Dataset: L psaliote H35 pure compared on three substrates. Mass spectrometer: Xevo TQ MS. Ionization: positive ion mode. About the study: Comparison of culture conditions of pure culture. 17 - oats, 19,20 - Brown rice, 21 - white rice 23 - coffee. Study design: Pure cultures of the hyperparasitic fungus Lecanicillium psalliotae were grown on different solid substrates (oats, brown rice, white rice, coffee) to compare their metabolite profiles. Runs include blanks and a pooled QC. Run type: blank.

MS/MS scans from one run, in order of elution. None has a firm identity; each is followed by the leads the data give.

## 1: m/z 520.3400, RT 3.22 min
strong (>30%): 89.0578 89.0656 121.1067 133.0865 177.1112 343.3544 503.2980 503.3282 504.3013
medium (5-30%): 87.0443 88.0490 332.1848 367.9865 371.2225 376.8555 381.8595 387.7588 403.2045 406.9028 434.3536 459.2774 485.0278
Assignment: No formula scored well. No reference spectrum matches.

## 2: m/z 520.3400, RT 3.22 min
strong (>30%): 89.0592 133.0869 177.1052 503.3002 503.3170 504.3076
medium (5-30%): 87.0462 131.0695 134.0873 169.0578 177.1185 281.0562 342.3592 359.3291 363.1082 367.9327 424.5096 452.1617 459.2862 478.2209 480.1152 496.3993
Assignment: Tentative formulas, best first: C28H46N3O6+ (51% of fragment height). Under C28H46N3O6+: main product ions: 504.3076 C27H42N3O6+, 459.2862 C26H39N2O5+. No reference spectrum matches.

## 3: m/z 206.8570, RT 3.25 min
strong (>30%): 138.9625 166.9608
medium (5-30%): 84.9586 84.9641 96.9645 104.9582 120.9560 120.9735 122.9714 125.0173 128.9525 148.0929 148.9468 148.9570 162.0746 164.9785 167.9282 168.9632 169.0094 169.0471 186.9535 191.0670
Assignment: Likely inorganic or metal-containing ion.

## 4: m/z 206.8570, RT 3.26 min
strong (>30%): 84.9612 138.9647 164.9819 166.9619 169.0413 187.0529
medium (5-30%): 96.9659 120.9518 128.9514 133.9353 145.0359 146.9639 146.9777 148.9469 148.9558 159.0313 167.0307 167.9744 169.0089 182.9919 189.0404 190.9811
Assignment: Likely inorganic or metal-containing ion.

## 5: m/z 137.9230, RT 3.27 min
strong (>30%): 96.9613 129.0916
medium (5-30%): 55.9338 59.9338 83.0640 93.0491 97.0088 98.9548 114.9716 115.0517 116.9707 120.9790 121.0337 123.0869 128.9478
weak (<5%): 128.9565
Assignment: Likely inorganic or metal-containing ion. A better scan would help confirm this.

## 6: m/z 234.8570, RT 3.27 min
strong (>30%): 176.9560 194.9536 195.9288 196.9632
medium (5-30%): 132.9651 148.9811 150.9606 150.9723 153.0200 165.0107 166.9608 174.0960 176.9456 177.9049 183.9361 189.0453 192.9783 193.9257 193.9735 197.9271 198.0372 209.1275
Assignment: Likely inorganic or metal-containing ion.

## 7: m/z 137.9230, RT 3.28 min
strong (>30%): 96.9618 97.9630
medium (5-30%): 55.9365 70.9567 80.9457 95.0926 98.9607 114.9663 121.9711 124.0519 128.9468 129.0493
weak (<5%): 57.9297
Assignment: Likely inorganic or metal-containing ion.

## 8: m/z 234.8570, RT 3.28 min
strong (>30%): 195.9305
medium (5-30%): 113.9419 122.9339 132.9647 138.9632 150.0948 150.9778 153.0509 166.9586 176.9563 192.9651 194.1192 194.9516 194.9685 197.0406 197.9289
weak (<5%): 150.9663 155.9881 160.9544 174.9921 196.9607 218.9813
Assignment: Likely inorganic or metal-containing ion.

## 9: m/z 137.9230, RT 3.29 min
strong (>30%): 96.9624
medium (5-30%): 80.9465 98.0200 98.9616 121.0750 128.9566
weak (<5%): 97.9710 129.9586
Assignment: Likely inorganic or metal-containing ion.

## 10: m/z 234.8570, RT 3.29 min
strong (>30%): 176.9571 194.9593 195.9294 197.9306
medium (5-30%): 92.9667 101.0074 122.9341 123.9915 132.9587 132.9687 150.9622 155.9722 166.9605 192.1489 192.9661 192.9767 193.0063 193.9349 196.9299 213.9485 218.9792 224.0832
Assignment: Likely inorganic or metal-containing ion.

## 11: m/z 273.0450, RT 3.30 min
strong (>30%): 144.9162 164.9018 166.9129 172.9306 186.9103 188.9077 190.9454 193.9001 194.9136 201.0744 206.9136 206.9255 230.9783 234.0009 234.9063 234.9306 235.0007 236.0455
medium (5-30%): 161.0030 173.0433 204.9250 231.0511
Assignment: Likely inorganic or metal-containing ion.

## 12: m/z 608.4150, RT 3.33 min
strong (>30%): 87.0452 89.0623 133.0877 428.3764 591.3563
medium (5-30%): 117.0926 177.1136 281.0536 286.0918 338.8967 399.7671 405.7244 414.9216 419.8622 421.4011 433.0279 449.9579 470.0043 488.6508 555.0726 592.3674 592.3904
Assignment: Ion formula probably C34H58NO8+. A better scan would help confirm this. Much of the strong signal is not assigned to this ion.

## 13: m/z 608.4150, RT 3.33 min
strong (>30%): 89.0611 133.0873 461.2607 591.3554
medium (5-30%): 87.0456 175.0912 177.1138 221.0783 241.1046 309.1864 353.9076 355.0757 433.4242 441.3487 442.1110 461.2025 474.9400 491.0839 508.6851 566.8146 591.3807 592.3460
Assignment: Ion formula C34H58NO8+; adduct and structure open. A better scan would help confirm this. Much of the strong signal is not assigned to this ion.

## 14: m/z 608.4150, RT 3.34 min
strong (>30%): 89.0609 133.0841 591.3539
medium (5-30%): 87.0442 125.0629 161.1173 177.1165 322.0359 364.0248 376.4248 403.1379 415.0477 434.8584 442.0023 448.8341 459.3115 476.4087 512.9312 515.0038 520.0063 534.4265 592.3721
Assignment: Ion formula probably C34H58NO8+. A better scan would help confirm this. Much of the strong signal is not assigned to this ion.

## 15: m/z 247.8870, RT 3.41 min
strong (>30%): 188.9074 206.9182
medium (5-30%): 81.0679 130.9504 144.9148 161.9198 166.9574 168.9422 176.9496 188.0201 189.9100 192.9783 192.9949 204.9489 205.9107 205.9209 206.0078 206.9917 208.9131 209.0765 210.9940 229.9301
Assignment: Likely inorganic or metal-containing ion.

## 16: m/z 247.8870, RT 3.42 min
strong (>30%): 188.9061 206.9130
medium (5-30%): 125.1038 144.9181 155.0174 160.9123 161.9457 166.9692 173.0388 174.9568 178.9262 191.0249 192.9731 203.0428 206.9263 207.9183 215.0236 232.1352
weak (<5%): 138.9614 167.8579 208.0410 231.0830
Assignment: Likely inorganic or metal-containing ion.

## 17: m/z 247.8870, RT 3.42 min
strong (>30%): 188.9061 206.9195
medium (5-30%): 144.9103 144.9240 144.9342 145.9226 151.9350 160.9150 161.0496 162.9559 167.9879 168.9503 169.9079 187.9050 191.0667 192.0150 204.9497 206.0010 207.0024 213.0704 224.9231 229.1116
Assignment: Likely inorganic or metal-containing ion.

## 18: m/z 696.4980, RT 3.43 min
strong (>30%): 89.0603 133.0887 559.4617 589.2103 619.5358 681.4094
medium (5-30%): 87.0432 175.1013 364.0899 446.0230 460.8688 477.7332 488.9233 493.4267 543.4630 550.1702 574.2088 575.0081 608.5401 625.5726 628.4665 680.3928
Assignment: Ion formula probably C39H71NO7P+. Much of the strong signal is not assigned to this ion.

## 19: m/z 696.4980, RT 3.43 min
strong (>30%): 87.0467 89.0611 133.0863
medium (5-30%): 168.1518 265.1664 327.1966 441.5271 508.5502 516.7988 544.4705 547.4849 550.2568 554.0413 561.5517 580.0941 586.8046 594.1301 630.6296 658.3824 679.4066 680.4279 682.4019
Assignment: Ion formula probably C39H71NO7P+. Much of the strong signal is not assigned to this ion.

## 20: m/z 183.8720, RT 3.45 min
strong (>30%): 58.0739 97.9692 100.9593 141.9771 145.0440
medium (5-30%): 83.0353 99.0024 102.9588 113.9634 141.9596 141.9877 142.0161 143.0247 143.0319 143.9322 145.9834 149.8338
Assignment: Likely inorganic or metal-containing ion.

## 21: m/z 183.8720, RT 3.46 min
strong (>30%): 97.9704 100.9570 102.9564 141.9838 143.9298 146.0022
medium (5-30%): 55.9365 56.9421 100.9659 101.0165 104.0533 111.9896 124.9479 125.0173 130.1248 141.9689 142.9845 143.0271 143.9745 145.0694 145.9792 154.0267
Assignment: Likely inorganic or metal-containing ion. A better scan would help confirm this.

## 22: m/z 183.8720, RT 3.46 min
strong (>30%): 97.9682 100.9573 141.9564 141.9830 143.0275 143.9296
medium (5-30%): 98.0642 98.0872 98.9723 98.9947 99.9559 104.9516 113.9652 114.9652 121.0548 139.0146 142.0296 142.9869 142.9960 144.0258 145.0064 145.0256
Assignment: Likely inorganic or metal-containing ion. A better scan would help confirm this.
